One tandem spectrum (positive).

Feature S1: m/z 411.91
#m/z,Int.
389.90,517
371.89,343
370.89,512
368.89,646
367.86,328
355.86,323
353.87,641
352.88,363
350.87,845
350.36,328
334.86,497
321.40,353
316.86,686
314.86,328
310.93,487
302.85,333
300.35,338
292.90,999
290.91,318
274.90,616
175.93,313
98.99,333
Reads as inorganic or metal-containing ion. Elutes at 13.6 min.

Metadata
Organism: Homo sapiens
Acquired on: maXis
Sample: method: maXis qTOF, positive mode; clinical group: cystic fibrosis; material: sputum; extract: ethyl acetate then methanol
Data set: 4y longitudinal
